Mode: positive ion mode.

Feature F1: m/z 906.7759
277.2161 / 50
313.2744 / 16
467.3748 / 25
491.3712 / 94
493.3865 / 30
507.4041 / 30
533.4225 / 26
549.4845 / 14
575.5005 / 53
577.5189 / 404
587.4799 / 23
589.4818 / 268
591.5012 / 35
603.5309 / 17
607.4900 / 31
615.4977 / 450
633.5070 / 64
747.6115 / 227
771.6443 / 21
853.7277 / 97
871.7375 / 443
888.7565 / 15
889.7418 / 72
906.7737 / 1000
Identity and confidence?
Ion formula C55H104NO8+; adduct and structure open. Likely class: Glycerolipids. (p = 0.99). RT = 8.7 min.
Annotated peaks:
  m/z 277.2161 C18H29O2+
  m/z 467.3748 C28H51O5+
  m/z 491.3712 C30H51O5+
  m/z 507.4041 C31H55O5+
  m/z 533.4225 C33H57O5+
  m/z 575.5005 C37H67O4+
  m/z 577.5189 C37H69O4+
  m/z 589.4818 C37H65O5+
  m/z 591.5012 C37H67O5+
  m/z 607.4900 C37H67O6+
  m/z 633.5070 C39H69O6+
  m/z 747.6115 C46H83O7+
  m/z 853.7277 C55H97O6+ loss of 2 H2O + NH3
  m/z 871.7375 C55H99O7+ loss of H2O + NH3
  m/z 906.7737 C55H104NO8+ (precursor)

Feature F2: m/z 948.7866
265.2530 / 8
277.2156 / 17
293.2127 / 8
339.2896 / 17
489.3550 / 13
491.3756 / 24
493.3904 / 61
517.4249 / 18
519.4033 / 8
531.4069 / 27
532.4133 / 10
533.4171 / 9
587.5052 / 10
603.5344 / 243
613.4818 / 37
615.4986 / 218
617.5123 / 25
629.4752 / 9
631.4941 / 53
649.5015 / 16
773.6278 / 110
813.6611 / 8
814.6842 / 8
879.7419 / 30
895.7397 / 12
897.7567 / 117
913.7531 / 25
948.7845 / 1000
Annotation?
Best ion formula, uncertain: C57H106NO9+. RT = 8.7 min.
Annotated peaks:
  m/z 277.2156 C18H29O2+
  m/z 339.2896 C21H39O3+
  m/z 491.3756 C30H51O5+
  m/z 493.3904 C30H53O5+
  m/z 517.4249 C33H57O4+
  m/z 531.4069 C33H55O5+
  m/z 603.5344 C39H71O4+
  m/z 615.4986 C39H67O5+
  m/z 617.5123 C39H69O5+
  m/z 631.4941 C39H67O6+
  m/z 649.5015 C39H69O7+
  m/z 773.6278 C48H85O7+
  m/z 895.7397 C57H99O7+ loss of 2 H2O + NH3
  m/z 913.7531 C57H101O8+ loss of H2O + NH3
  m/z 948.7845 C57H106NO9+ (precursor)

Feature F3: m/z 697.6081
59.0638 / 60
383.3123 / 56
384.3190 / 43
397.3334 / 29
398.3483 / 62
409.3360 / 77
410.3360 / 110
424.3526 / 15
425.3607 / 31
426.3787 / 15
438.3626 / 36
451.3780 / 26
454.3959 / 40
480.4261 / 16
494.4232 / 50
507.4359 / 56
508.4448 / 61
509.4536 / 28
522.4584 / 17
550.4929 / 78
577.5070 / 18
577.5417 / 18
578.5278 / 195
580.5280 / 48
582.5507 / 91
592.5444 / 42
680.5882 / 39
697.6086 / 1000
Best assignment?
Best ion formula, uncertain: C41H81N2O6+. This ion alone may not settle the call. (p = 0.63). RT = 8.7 min.
Annotated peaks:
  m/z 397.3334 C24H45O4+
  m/z 425.3607 C26H49O4+
  m/z 451.3780 C28H51O4+
  m/z 494.4232 C30H56NO4+
  m/z 507.4359 C27H59N2O6+
  m/z 509.4536 C32H61O4+
  m/z 578.5278 C40H68NO+
  m/z 580.5280 C36H70NO4+
  m/z 582.5507 C39H70N2O+•
  m/z 697.6086 C41H81N2O6+ (precursor)

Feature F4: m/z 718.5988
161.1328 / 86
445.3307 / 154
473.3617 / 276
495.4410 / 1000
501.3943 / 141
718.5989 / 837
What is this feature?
[M+NH4]+ of C44H76O6; a weak lead is (3-hexadecanoyloxy-2-octadecanoyloxypropyl) benzoate, CCCCCCCCCCCCCCCCCC(=O)OC(COC(=O)CCCCCCCCCCCCCCC)COC(=O)c1ccccc1 or something close to it. (p = 0.51). RT = 8.7 min.
Annotated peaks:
  m/z 161.1328 C12H17+
  m/z 445.3307 C28H45O4+
  m/z 473.3617 C30H49O4+
  m/z 495.4410 C31H59O4+
  m/z 501.3943 C32H53O4+
  m/z 718.5989 C44H80NO6+ (precursor)

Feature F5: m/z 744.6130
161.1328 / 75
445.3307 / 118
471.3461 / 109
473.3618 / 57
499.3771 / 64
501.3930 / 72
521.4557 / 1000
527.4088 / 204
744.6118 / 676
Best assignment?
Best ion formula, uncertain: C46H82NO6+. RT = 8.8 min.
Annotated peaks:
  m/z 161.1328 C12H17+
  m/z 445.3307 C28H45O4+
  m/z 471.3461 C30H47O4+
  m/z 473.3618 C30H49O4+
  m/z 499.3771 C32H51O4+
  m/z 501.3930 C32H53O4+
  m/z 521.4557 C33H61O4+
  m/z 527.4088 C34H55O4+
  m/z 744.6118 C46H82NO6+ (precursor)

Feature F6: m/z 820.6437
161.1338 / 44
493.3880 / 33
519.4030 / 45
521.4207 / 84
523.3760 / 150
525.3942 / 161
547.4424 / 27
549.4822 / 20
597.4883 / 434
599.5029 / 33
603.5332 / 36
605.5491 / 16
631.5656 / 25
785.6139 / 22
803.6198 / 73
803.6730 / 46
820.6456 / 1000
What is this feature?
Best ion formula, uncertain: C52H86NO6+. RT = 8.8 min.
Annotated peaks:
  m/z 493.3880 C30H53O5+
  m/z 519.4030 C32H55O5+
  m/z 521.4207 C32H57O5+
  m/z 523.3760 C34H51O4+
  m/z 525.3942 C34H53O4+
  m/z 597.4883 C39H65O4+
  m/z 599.5029 C39H67O4+
  m/z 603.5332 C39H71O4+
  m/z 631.5656 C41H75O4+
  m/z 803.6198 C52H83O6+ loss of NH3
  m/z 820.6456 C52H86NO6+ (precursor)

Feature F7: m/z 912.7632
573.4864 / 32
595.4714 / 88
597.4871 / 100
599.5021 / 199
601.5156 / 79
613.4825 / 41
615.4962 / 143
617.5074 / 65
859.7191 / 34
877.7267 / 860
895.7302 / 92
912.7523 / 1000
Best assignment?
Best ion formula, uncertain: C57H102NO7+. RT = 8.8 min.
Annotated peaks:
  m/z 595.4714 C39H63O4+
  m/z 597.4871 C39H65O4+
  m/z 599.5021 C39H67O4+
  m/z 601.5156 C39H69O4+
  m/z 613.4825 C39H65O5+
  m/z 615.4962 C39H67O5+
  m/z 877.7267 C57H97O6+ loss of H2O + NH3

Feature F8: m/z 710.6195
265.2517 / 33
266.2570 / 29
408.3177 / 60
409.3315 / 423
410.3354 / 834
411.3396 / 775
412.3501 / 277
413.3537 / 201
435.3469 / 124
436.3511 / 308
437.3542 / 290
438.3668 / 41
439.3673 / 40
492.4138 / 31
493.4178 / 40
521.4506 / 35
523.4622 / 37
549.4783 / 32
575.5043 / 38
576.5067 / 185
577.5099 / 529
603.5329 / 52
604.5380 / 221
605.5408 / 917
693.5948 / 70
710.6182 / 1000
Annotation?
Best ion formula, uncertain: C43H82NO6+. The selected precursor is its M+2 isotope peak. RT = 8.8 min

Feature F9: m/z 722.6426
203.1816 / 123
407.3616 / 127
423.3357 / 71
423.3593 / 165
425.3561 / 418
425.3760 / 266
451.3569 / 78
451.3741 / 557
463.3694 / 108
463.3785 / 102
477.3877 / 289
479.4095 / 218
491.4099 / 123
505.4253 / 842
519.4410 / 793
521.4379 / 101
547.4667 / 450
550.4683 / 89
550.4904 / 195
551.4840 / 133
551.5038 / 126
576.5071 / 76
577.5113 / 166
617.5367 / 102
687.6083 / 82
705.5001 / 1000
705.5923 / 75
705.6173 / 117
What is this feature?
Precursor loses NH3 to 705.6173. No formula scored well. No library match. RT = 8.8 min

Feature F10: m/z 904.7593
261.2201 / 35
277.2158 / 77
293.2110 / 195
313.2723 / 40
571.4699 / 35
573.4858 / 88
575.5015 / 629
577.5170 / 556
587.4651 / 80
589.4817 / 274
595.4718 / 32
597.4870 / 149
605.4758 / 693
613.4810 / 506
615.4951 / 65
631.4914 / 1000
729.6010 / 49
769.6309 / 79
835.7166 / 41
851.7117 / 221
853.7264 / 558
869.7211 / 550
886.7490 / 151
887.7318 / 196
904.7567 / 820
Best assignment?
Best ion formula, uncertain: C55H102NO8+. RT = 8.9 min.
Annotated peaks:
  m/z 277.2158 C18H29O2+
  m/z 293.2110 C18H29O3+
  m/z 573.4858 C37H65O4+
  m/z 575.5015 C37H67O4+
  m/z 577.5170 C37H69O4+
  m/z 587.4651 C37H63O5+
  m/z 589.4817 C37H65O5+
  m/z 605.4758 C37H65O6+
  m/z 615.4951 C39H67O5+
  m/z 631.4914 C39H67O6+
  m/z 729.6010 C46H81O6+
  m/z 851.7117 C55H95O6+ loss of 2 H2O + NH3
  m/z 869.7211 C55H97O7+ loss of H2O + NH3
  m/z 886.7490 C55H100NO7+ loss of H2O
  m/z 887.7318 C55H99O8+ loss of NH3
  m/z 904.7567 C55H102NO8+ (precursor)

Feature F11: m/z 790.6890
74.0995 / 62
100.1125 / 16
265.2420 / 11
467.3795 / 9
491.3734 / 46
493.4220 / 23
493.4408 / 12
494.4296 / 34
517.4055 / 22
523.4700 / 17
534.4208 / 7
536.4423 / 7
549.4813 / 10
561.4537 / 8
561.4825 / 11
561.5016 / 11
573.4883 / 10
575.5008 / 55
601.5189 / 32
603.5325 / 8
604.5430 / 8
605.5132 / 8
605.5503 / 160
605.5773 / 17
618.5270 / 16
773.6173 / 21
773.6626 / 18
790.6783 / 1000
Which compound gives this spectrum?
Best ion formula, uncertain: C49H92NO6+. RT = 8.9 min.
Annotated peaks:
  m/z 491.3734 C30H51O5+
  m/z 523.4700 C33H63O4+
  m/z 561.4537 C35H61O5+
  m/z 573.4883 C37H65O4+
  m/z 575.5008 C37H67O4+
  m/z 601.5189 C39H69O4+
  m/z 603.5325 C39H71O4+
  m/z 605.5132 C38H69O5+
  m/z 605.5503 C39H73O4+
  m/z 773.6626 C49H89O6+ loss of NH3

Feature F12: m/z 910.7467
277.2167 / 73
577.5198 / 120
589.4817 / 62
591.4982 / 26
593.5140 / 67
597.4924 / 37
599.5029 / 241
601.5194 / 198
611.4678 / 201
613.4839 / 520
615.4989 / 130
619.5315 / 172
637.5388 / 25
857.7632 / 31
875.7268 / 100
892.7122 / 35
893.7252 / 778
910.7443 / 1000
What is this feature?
Ion C57H100NO7+, likely [M+NH4]+ of C57H96O7; structure open. (p = 0.87). RT = 8.9 min.
Annotated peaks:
  m/z 277.2167 C18H29O2+
  m/z 577.5198 C37H69O4+
  m/z 589.4817 C37H65O5+
  m/z 593.5140 C37H69O5+
  m/z 599.5029 C39H67O4+
  m/z 601.5194 C39H69O4+
  m/z 611.4678 C39H63O5+
  m/z 613.4839 C39H65O5+
  m/z 615.4989 C39H67O5+
  m/z 619.5315 C39H71O5+
  m/z 893.7252 C57H97O7+ loss of NH3
  m/z 910.7443 C57H100NO7+ (precursor)

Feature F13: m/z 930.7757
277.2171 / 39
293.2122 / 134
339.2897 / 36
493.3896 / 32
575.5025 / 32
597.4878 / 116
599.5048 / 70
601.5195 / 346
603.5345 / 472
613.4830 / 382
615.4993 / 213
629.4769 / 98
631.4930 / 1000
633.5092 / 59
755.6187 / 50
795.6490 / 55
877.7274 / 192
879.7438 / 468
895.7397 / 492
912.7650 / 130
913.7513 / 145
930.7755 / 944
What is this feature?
Best ion formula, uncertain: C57H104NO8+. RT = 8.9 min.
Annotated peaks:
  m/z 293.2122 C18H29O3+
  m/z 597.4878 C39H65O4+
  m/z 599.5048 C39H67O4+
  m/z 601.5195 C39H69O4+
  m/z 603.5345 C39H71O4+
  m/z 613.4830 C39H65O5+
  m/z 615.4993 C39H67O5+
  m/z 629.4769 C39H65O6+
  m/z 631.4930 C39H67O6+
  m/z 633.5092 C39H69O6+
  m/z 755.6187 C48H83O6+
  m/z 877.7274 C57H97O6+ loss of 2 H2O + NH3
  m/z 895.7397 C57H99O7+ loss of H2O + NH3
  m/z 912.7650 C57H102NO7+ loss of H2O
  m/z 913.7513 C57H101O8+ loss of NH3
  m/z 930.7755 C57H104NO8+ (precursor)

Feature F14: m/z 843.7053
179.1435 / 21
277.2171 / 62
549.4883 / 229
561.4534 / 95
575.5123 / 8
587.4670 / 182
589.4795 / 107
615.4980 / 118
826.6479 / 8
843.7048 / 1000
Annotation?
Best ion formula, uncertain: C51H96NaO7+. RT = 9.0 min.
Annotated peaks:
  m/z 179.1435 C12H19O+
  m/z 277.2171 C18H29O2+
  m/z 561.4534 C35H61O5+
  m/z 587.4670 C35H64NaO5+
  m/z 615.4980 C37H68NaO5+
  m/z 843.7048 C51H96NaO7+ (precursor)

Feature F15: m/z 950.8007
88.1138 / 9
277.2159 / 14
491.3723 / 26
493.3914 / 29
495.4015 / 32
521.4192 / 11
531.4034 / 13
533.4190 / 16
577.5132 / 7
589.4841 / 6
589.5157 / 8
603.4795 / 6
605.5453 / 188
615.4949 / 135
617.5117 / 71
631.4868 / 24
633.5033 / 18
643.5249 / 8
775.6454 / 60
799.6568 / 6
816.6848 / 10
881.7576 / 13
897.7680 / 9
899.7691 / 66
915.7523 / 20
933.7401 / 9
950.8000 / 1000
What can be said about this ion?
Best ion formula, uncertain: C57H108NO9+. RT = 9.0 min

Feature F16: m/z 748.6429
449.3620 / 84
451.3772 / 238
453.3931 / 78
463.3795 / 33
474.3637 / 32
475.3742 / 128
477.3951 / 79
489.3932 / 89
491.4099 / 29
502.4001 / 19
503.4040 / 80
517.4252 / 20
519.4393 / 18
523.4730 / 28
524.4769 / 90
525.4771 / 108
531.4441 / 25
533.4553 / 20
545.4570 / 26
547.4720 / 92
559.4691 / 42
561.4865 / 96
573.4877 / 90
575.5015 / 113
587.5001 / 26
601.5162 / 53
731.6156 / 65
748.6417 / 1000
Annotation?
Best ion formula, uncertain: C46H86NO6+. (p = 0.89). RT = 9.1 min.
Annotated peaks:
  m/z 449.3620 C28H49O4+
  m/z 451.3772 C28H51O4+
  m/z 453.3931 C28H53O4+
  m/z 463.3795 C29H51O4+
  m/z 477.3951 C30H53O4+
  m/z 489.3932 C31H53O4+
  m/z 491.4099 C31H55O4+
  m/z 517.4252 C33H57O4+
  m/z 519.4393 C33H59O4+
  m/z 523.4730 C33H63O4+
  m/z 531.4441 C34H59O4+
  m/z 533.4553 C34H61O4+
  m/z 545.4570 C35H61O4+
  m/z 547.4720 C35H63O4+
  m/z 559.4691 C36H63O4+
  m/z 561.4865 C36H65O4+
  m/z 573.4877 C37H65O4+
  m/z 575.5015 C37H67O4+
  m/z 587.5001 C38H67O4+
  m/z 601.5162 C39H69O4+
  m/z 731.6156 C46H83O6+ loss of NH3
  m/z 748.6417 C46H86NO6+ (precursor)

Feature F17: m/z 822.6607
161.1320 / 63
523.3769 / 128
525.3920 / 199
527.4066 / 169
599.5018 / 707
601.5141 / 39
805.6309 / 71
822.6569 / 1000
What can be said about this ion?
Ion C52H88NO6+, likely [M+NH4]+ of C52H84O6; structure open. (p = 0.88). RT = 9.1 min.
Annotated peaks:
  m/z 161.1320 C12H17+
  m/z 523.3769 C34H51O4+
  m/z 525.3920 C34H53O4+
  m/z 527.4066 C34H55O4+
  m/z 599.5018 C39H67O4+
  m/z 805.6309 C52H85O6+ loss of NH3
  m/z 822.6569 C52H88NO6+ (precursor)

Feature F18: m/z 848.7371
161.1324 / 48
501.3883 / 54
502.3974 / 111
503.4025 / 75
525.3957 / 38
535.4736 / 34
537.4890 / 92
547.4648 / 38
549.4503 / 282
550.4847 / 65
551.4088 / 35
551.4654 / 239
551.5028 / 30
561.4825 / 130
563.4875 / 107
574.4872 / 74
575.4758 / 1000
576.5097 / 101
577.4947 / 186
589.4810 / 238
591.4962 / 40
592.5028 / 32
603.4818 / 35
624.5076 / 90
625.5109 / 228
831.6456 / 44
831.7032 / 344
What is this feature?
Best ion formula, uncertain: C52H98NO7+. This scan alone may not settle the call. (p = 0.73). RT = 9.1 min.
Annotated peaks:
  m/z 161.1324 C12H17+
  m/z 537.4890 C34H65O4+
  m/z 549.4503 C34H61O5+
  m/z 550.4847 C34H64NO4+
  m/z 551.4654 C34H63O5+
  m/z 563.4875 C32H67O7+
  m/z 574.4872 C36H64NO4+
  m/z 576.5097 C37H68O4+•
  m/z 589.4810 C37H65O5+
  m/z 591.4962 C37H67O5+
  m/z 831.7032 C52H95O7+ loss of NH3

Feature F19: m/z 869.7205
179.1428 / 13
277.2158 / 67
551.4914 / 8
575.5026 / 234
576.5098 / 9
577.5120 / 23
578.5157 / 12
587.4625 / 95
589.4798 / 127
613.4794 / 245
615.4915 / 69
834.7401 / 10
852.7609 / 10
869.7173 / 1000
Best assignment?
Best ion formula, uncertain: C55H97O7+. RT = 9.1 min.
Annotated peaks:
  m/z 179.1428 C12H19O+
  m/z 277.2158 C18H29O2+
  m/z 575.5026 C37H67O4+
  m/z 589.4798 C37H65O5+
  m/z 613.4794 C39H65O5+
  m/z 869.7173 C55H97O7+ (precursor)

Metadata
Species: Homo sapiens
Material: white adipose tissue
Time: 7 days
Method: positive ion mode
Dose: 1 uM
Project: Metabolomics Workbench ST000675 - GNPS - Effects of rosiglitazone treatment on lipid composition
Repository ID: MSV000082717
